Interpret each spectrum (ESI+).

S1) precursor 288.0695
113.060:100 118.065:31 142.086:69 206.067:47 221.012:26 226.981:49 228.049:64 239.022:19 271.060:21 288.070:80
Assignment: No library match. No confident formula. Losses from the precursor: C2H4O2 to 228.049. By mass alone: 142.086 C7H12NO2+, 118.065 C8H8N+, 113.060 C6H9O2+. RT 102 s.

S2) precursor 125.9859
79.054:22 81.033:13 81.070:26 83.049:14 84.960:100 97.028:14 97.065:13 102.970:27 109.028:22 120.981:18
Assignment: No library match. No confident formula. RT 119 s.

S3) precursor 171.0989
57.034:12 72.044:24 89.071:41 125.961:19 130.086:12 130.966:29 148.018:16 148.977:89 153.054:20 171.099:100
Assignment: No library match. No confident formula. By mass alone: 130.086 C6H12NO2+. RT 103 s.

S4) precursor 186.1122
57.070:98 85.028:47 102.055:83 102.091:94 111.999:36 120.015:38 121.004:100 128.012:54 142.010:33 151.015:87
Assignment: Ion formula C9H16NO3+; adduct and structure open. Some main peaks are unassigned, so the spectrum may be mixed. RT 113 s.

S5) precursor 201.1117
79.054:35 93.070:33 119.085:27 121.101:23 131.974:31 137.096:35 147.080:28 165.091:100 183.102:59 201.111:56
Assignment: Ion C10H17O4+, likely [M+H]+ of C10H16O4; structure open. Estimated probability 0.90. RT 103 s.
Peaks:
201.111 C10H17O4+ (precursor)
165.091 C10H13O2+ loss of 2 H2O
147.080 C10H11O+ loss of 3 H2O
137.096 C9H13O+ loss of CH2O2 + H2O
119.085 C9H11+ loss of CH6O4
93.070 C7H9+
79.054 C6H7+

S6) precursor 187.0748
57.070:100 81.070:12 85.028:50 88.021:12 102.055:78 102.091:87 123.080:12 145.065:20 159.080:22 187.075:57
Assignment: Best ion formula, uncertain: C12H11O2+. RT 120 s.

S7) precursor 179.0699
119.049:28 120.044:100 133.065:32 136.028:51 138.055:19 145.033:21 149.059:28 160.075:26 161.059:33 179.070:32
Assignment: Ion C10H11O3+, likely [M+H]+ of C10H10O3; structure open. RT 112 s.

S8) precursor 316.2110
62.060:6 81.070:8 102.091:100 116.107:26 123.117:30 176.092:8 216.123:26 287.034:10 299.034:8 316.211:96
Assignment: Tentatively COC(=O)CCC(=O)OCCN1C(C)(C)CC(O)CC1(C)C or a related isomer (C16H29NO5, [M+H]+). Estimated probability 0.52. RT 104 s.
Chance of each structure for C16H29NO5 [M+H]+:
17% COC(=O)CCC(=O)OCCN1C(C)(C)CC(O)CC1(C)C
6% C=C(CC(=O)OC)OOCCN1C(C)(C)CC(O)CC1(C)C
5% COC(=O)CCC(=O)OCCN1C(C)(C)CCC(O)C1(C)C
3% COC(=O)CCC(=O)OC1CC(C)(C)N(CCO)C(C)(C)C1 (in silico)
69% not listed
Peaks:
316.211 C16H30NO5+ (precursor)
216.123 C10H18NO4+
176.092 C7H14NO4+
123.117 C9H15+
116.107 C6H14NO+
102.091 C5H12NO+
81.070 C6H9+
62.060 C2H8NO+

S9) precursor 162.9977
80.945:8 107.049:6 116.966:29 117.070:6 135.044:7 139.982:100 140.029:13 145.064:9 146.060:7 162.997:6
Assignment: Likely inorganic or metal-containing ion. A better scan would help confirm this. Estimated probability 0.78. RT 112 s.

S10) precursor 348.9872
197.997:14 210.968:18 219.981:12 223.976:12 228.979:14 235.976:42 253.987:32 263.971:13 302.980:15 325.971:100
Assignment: Likely inorganic or metal-containing ion. Estimated probability 0.80. RT 105 s.

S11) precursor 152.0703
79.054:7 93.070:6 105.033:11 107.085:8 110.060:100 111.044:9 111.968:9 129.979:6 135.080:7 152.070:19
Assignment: Tentatively Acetaminophen, CC(=O)Nc1ccc(O)cc1 (C8H9NO2, [M+H]+). Estimated probability 0.50. RT 113 s.
Chance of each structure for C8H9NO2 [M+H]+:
50% Acetaminophen, CC(=O)Nc1ccc(O)cc1
13% 3-Acetamidophenol, CC(=O)Nc1cccc(O)c1
3% N-(6-oxocyclohexa-1,4-dien-1-yl)acetamide, CC(=O)NC1=CCC=CC1=O
34% not listed
Peaks:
152.070 C8H10NO2+ (precursor)
111.044 C6H7O2+ loss of C2H3N
110.060 C6H8NO+ loss of C2H2O
105.033 C7H5O+ loss of CH5NO
93.070 C7H9+ loss of CHNO2
79.054 C6H7+ loss of C2H3NO2

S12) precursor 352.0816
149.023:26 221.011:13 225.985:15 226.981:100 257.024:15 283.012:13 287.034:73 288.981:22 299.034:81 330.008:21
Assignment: Ion formula C13H20Cl2N3O4+; adduct and structure open. Estimated probability 0.93. RT 106 s.
Peaks:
299.034 C13H13Cl2N2O2+ loss of 2 H2O + NH3
287.034 C12H13Cl2N2O2+ loss of CH7NO2
283.012 C8H11Cl2N3O4+•
257.024 C11H11Cl2N2O+ loss of C2H9NO3
221.011 C7H9Cl2N3O+•
149.023 C8H5O3+

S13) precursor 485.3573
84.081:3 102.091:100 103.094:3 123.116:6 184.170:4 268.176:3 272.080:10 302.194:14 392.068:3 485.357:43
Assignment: Likely CC1(C)CC(OC(=O)CCC(=O)OC2CC(C)(C)N(CCO)C(C)(C)C2)CC(C)(C)N1CCO (C26H48N2O6, [M+H]+). Class: Piperidines. Estimated probability 0.71. RT 116 s.
Chance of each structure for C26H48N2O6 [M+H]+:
71% CC1(C)CC(OC(=O)CCC(=O)OC2CC(C)(C)N(CCO)C(C)(C)C2)CC(C)(C)N1CCO
4% CCON1C(C)(C)CC(OC(=O)CCC(=O)OC2CC(C)(C)N(OCC)C(C)(C)C2)CC1(C)C
25% not listed
Peaks:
485.357 C26H49N2O6+ (precursor)
123.116 C9H15+
102.091 C5H12NO+

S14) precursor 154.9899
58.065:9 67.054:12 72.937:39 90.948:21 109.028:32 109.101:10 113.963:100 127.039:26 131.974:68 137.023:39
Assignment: Likely iron adduct ion: FeC4H7N2O+. Estimated probability 0.93. RT 107 s.

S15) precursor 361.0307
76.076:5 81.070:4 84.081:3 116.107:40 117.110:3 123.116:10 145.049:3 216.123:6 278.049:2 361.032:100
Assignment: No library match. No confident formula. By mass alone: 123.116 C9H15+, 116.107 C6H14NO+, 84.081 C5H10N+, 81.070 C6H9+, 76.076 C3H10NO+. RT 111 s.

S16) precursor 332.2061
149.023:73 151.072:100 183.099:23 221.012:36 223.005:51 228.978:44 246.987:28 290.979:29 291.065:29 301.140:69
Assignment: Best ion formula, uncertain: C16H30NO6+. A better scan would help confirm this. Some main peaks are unassigned, so the spectrum may be mixed. RT 111 s.

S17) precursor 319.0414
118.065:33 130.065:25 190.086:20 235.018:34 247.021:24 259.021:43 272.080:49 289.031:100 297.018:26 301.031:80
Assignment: Likely metal adduct ion. Estimated probability 0.62. RT 109 s.

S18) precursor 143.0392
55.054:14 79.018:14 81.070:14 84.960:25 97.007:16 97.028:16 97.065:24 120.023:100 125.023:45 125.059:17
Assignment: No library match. No confident formula. By mass alone: 97.065 C6H9O+, 81.070 C6H9+, 55.054 C4H7+. RT 121 s.

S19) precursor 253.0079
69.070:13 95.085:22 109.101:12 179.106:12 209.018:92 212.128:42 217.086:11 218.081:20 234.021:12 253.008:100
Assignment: Best ion formula, uncertain: C5H11NaO8P+. The call may need more than this one scan. RT 110 s.

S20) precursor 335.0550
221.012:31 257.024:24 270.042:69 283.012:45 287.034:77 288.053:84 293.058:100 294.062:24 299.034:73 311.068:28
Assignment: Ion C13H17Cl2N2O4+, likely [M+H]+ of C13H16Cl2N2O4; structure open. Estimated probability 0.86. RT 104 s.
Chance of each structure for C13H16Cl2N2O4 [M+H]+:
50% CC(=O)Nc1ccc(C(O)C(CO)NC(=O)C(Cl)Cl)cc1
50% not listed
Peaks:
299.034 C13H13Cl2N2O2+ loss of 2 H2O
293.058 C12H17Cl2NO3+•
287.034 C12H13Cl2N2O2+ loss of CH4O2
257.024 C11H11Cl2N2O+ loss of C2H6O3

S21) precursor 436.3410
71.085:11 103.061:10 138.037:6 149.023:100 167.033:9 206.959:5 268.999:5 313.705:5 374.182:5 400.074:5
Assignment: Ion C26H46NO4+, likely [M+NH4]+ of C26H42O4; structure open. A better scan would help confirm this. Estimated probability 0.87. RT 114 s.
Chance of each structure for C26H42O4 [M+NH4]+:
42% Diisononyl phthalate, CC(C)CCCCCCOC(=O)c1ccccc1C(=O)OCCCCCCC(C)C
5% Bis(3,5,5-trimethylhexyl) phthalate, CC(CCOC(=O)c1ccccc1C(=O)OCCC(C)CC(C)(C)C)CC(C)(C)C
4% bis(3,5,5-trimethylhexyl) benzene-1,4-dicarboxylate, CC(CCOC(=O)c1ccc(C(=O)OCCC(C)CC(C)(C)C)cc1)CC(C)(C)C
3% bis(3,5,5-trimethylhexyl) benzene-1,3-dicarboxylate, CC(CCOC(=O)c1cccc(C(=O)OCCC(C)CC(C)(C)C)c1)CC(C)(C)C
3% bis(7-methyloctyl) benzene-1,4-dicarboxylate, CC(C)CCCCCCOC(=O)c1ccc(C(=O)OCCCCCCC(C)C)cc1
43% not listed
Peaks:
167.033 C8H7O4+
149.023 C8H5O3+
71.085 C5H11+

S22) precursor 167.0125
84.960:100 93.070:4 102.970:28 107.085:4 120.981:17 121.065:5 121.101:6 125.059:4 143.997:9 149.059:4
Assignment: Likely inorganic or metal-containing ion. Estimated probability 0.80. RT 110 s.

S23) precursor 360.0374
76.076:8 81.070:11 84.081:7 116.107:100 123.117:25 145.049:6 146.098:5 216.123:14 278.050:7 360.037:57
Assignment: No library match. No confident formula. By mass alone: 145.049 C6H9O4+, 123.117 C9H15+, 116.107 C6H14NO+, 84.081 C5H10N+, 81.070 C6H9+, 76.076 C3H10NO+. RT 114 s.

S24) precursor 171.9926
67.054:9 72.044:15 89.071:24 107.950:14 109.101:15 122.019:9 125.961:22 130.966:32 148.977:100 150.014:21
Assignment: Likely inorganic or metal-containing ion. Estimated probability 0.80. RT 121 s.

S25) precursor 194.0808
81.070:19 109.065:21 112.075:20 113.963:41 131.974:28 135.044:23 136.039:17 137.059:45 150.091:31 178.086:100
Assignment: Ion formula C10H12NO3+; adduct and structure open. A better scan would help confirm this. Estimated probability 0.95. RT 119 s.
Peaks:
150.091 C9H12NO+ loss of CO2
137.059 C8H9O2+ loss of C2H3NO
136.039 C7H6NO2+ loss of C3H6O
135.044 C8H7O2+ loss of C2H5NO
112.075 C6H10NO+ loss of C4H2O2
109.065 C7H9O+ loss of C3H3NO2
81.070 C6H9+

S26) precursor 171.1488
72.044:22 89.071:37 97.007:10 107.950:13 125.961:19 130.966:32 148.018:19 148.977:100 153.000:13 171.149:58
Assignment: Best ion formula, uncertain: C9H19N2O+. Some main peaks are unassigned, so the spectrum may be mixed. RT 118 s.

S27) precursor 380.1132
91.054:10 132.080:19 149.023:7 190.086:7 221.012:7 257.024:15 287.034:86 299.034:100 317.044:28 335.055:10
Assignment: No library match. Ranked ion formulas (unconfirmed): C16H23NNaO6S+ (82% of fragment height). By mass alone: 132.080 C9H10N+, 91.054 C7H7+. RT 102 s.

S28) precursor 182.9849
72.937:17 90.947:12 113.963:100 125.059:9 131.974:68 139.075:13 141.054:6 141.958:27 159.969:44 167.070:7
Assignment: Likely inorganic or metal-containing ion. Estimated probability 0.80. RT 121 s.

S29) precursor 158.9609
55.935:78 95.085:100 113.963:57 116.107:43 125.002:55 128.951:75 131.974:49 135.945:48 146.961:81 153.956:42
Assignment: Likely iron adduct ion: FeC3H5NO3+. Estimated probability 0.97. RT 117 s.

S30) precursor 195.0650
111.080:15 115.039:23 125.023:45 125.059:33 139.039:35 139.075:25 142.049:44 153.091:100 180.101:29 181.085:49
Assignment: Ion C10H11O4+, likely [M+H]+ of C10H10O4; structure open. Some main peaks are unassigned, so the spectrum may be mixed. RT 114 s.

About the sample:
Organism or sample type: Alternaria
Mass spectrometer: Q Exactive
Material: fungal culture extract
Method: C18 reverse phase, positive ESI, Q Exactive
Time: 3 weeks
Extract: ethyl acetate
Dataset: Chemical and Genetic Fungal Diversity
